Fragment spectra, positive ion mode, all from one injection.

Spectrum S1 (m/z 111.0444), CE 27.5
111.0445 100 "C6H7O2+ precursor"; 65.0395 41 "C5H5+ loss of CH2O2"; 96.0211 12 "C5H4O2+•"; 55.0552 12 "C4H7+ loss of C2O2";
93.0341 9 "C6H5O+ loss of H2O"; 83.0499 8 "C5H7O+ loss of CO"; 55.0188 7 "C3H3O+ loss of C3H4O"; 68.0266 6;
68.9978 4 "C3HO2+ loss of C3H6"; 69.0343 4 "C4H5O+ loss of C2H2O"; 53.0395 2 "C4H5+ loss of C2H2O2"; 70.9587 2;
56.9656 2; 84.0816 2; 96.0155 2; 69.0709 2;
70.9430 1; 63.9847 1
Interpretation: Ion C6H7O2+, likely [M+H]+ of C6H6O2; structure open. Estimated probability 0.81.

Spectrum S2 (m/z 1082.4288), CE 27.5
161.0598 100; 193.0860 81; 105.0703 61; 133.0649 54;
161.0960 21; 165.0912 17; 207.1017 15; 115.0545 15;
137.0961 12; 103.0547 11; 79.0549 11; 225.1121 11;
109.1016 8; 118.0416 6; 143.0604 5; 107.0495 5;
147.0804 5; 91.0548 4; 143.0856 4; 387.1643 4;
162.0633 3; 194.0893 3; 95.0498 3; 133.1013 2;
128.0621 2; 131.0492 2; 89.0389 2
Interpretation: By mass alone: 161.0960 C11H13O+, 137.0961 C9H13O+, 115.0545 C9H7+, 109.1016 C8H13+, 105.0703 C8H9+, 103.0547 C8H7+, 79.0549 C6H7+.

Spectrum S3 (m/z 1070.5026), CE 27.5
648.3227 100 "C30H50NO14+"; 116.1074 98; 214.1803 63 "C12H24NO2+"; 486.2703 55 "C24H40NO9+";
746.3959 54 "C36H60NO15+"; 86.0608 53; 810.3756 26 "C36H60NO19+"; 149.1327 23 "C11H17+";
231.1593 21 "C12H23O4+"; 85.0291 20 "C4H5O2+"; 908.4468 20 "C39H72O23+•"; 584.3431 18;
141.0184 18 "C6H5O4+"; 98.0970 17; 99.0810 16 "C6H11O+"; 310.2377 14 "C18H32NO3+";
81.0706 13 "C6H9+"; 95.0134 12 "C5H3O2+"; 97.0290 12 "C5H5O2+"; 83.0863 12 "C6H11+";
93.0705 11 "C7H9+"; 972.4294 10 "C42H70NO24+ loss of C6H10O"; 1070.5048 10 "C48H80NO25+ precursor"; 127.0393 10 "C6H7O3+";
167.1434 10 "C11H19O+"; 107.0860 10 "C8H11+"; 371.1698 9 "C18H27O8+"; 376.2347 9 "C18H34NO7+";
728.3795 8; 468.2581 8; 79.0550 7 "C6H7+"; 81.0342 7 "C5H5O+";
95.0862 7 "C7H11+"; 649.3217 7 "C34H49O12+"; 109.0289 7 "C6H5O2+"; 143.1075 6 "C8H15O2+"
Interpretation: Ion formula probably C48H80NO25+. Estimated probability 0.59.

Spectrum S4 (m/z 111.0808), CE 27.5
111.0808 100 "C7H11O+ precursor"; 55.0551 35 "C4H7+ loss of C3H4O"; 93.0705 25 "C7H9+ loss of H2O"; 91.0549 14;
83.0499 12 "C5H7O+ loss of C2H4"; 55.0188 9 "C3H3O+ loss of C4H8"; 83.0862 8 "C6H11+ loss of CO"; 53.0395 6 "C4H5+ loss of C3H6O";
69.0342 6 "C4H5O+ loss of C3H6"; 95.0497 5 "C6H7O+ loss of CH4"; 69.0707 4 "C5H9+ loss of C2H2O"; 65.0394 3 "C5H5+ loss of C2H6O";
81.0707 2 "C6H9+ loss of CH2O"; 105.0452 2; 67.0550 2 "C5H7+ loss of C2H4O"; 57.0343 1;
94.0736 1; 68.9978 1; 77.0393 1; 96.0575 1;
70.0659 1; 56.0586 1; 81.0344 1; 85.0291 1
Interpretation: Ion C7H11O+, likely [M+H]+ of C7H10O; structure open. Estimated probability 0.85.

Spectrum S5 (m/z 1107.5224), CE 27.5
485.3266 100 "C30H45O5+"; 455.3157 93 "C29H43O4+"; 503.3368 86 "C30H47O6+"; 119.0859 35 "C9H11+";
187.1482 32 "C14H19+"; 95.0861 31 "C7H11+"; 203.1431 26 "C14H19O+"; 85.0291 23 "C4H5O2+";
145.1014 23 "C11H13+"; 467.3162 21 "C30H43O4+"; 521.3478 21; 105.0704 19 "C8H9+";
107.0860 19 "C8H11+"; 133.1014 18 "C10H13+"; 131.0857 18 "C10H11+"; 159.1169 18 "C12H15+";
97.0289 16 "C5H5O2+"; 173.1327 14 "C13H17+"; 157.1013 14 "C12H13+"; 201.1635 13 "C15H21+";
81.0706 13 "C6H9+"; 161.1322 12 "C12H17+"; 199.1481 12 "C15H19+"; 679.3679 12;
121.1014 11 "C9H13+"; 83.0498 11 "C5H7O+"; 486.3313 11; 93.0704 10 "C7H9+";
185.1328 10 "C14H17+"; 109.1016 10 "C8H13+"; 111.0444 10 "C6H7O2+"; 147.1168 9 "C11H15+";
449.3068 9 "C30H41O3+"; 143.0857 9 "C11H11+"; 171.1170 9 "C13H15+"; 504.3416 9
Interpretation: Ion formula probably C52H83O25+. Estimated probability 0.79.

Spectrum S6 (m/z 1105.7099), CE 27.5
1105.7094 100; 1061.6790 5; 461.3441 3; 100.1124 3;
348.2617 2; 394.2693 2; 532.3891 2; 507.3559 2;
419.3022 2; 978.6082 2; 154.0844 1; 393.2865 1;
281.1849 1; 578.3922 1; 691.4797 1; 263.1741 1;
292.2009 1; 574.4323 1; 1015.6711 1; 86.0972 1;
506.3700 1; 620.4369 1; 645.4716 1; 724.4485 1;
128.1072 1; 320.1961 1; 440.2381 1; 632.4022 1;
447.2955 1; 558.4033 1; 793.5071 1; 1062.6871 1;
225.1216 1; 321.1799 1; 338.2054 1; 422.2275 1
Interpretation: By mass alone: 128.1072 C7H14NO+, 100.1124 C6H14N+, 86.0972 C5H12N+.

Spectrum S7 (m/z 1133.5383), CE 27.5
85.0291 100 "C4H5O2+"; 171.0652 74 "C8H11O4+"; 189.0759 57 "C8H13O5+"; 83.0498 41 "C5H7O+";
111.0444 30 "C6H7O2+"; 483.3099 26; 97.0290 19 "C5H5O2+"; 501.3188 18;
409.3108 16 "C28H41O2+"; 95.0861 15 "C7H11+"; 203.1429 13 "C14H19O+"; 439.3197 13;
519.3339 11 "C30H47O7+"; 129.0547 10 "C6H9O3+"; 457.3315 9 "C29H45O4+"; 127.0391 7 "C6H7O3+";
119.0857 6 "C9H11+"; 453.2995 6; 115.0395 6 "C5H7O3+"; 81.0704 5 "C6H9+";
303.1073 5 "C13H19O8+"; 487.3411 5; 437.3045 5; 159.1166 4 "C12H15+";
287.0557 4; 79.0550 4; 145.1015 4; 421.3119 4;
484.3132 4; 93.0703 3; 321.1180 3; 109.1018 3;
167.0707 3; 243.0859 3; 261.0964 3; 131.0855 3
Interpretation: [M+H]+ of C54H84O25; a weak lead is Ageratoside A4, CC(=O)OC1C(C)OC(OC2C(OC(=O)C34CCC(C)(C)CC3C3=CCC5C6(C)CC(O)C(OC7OC(CO)C(O)C(O)C7O)C(C)(C(=O)O)C6CCC5(C)C3(C)CC4O)OCC(O)C2O)C(O)C1OC1OCC(O)C(O)C1O or something close to it. Estimated probability 0.52.

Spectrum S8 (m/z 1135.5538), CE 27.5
189.0758 100 "C8H13O5+"; 485.3264 66 "C30H45O5+"; 111.0445 54 "C6H7O2+"; 83.0498 47 "C5H7O+";
503.3369 45 "C30H47O6+"; 455.3156 44 "C29H43O4+"; 97.0289 40 "C5H5O2+"; 129.0548 38 "C6H9O3+";
171.0652 24 "C8H11O4+"; 187.1482 23 "C14H19+"; 85.0291 22 "C4H5O2+"; 119.0858 21 "C9H11+";
203.1433 20 "C14H19O+"; 95.0861 19 "C7H11+"; 145.1013 14 "C11H13+"; 467.3154 14 "C30H43O4+";
521.3467 14; 105.0703 10 "C8H9+"; 131.0857 10 "C10H11+"; 159.1167 10 "C12H15+";
107.0860 10 "C8H11+"; 115.0393 9 "C5H7O3+"; 113.0602 9 "C6H9O2+"; 133.1013 9 "C10H13+";
173.1325 9 "C13H17+"; 201.1640 8 "C15H21+"; 93.0705 8 "C7H9+"; 121.1014 8 "C9H13+";
91.0549 7 "C7H7+"; 449.3056 7 "C30H41O3+"; 225.0759 7 "C11H13O5+"; 81.0706 7 "C6H9+";
157.1016 6 "C12H13+"; 147.1169 6 "C11H15+"; 199.1481 6 "C15H19+"; 617.3676 6
Interpretation: [M+H]+ of C54H86O25; a weak lead is CC(=O)OC1C(O)C(OC2C(OC(=O)C34CCC(C)(C)CC3C3=CCC5C6(C)CC(O)C(OC7OC(CO)C(O)C(O)C7O)C(CO)(CO)C6CCC5(C)C3(C)CC4O)OCC(O)C2O)OC(C)C1OC1OCC(O)C(O)C1O or something close to it. Class: Prenol lipids. Estimated probability 0.51.

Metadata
Study organism: Platycodon grandiflorus
Acquired on: Q Exactive
Data set: Reference metabolome of Platycodon grandiflorus, several tissues, redundant spectra removed
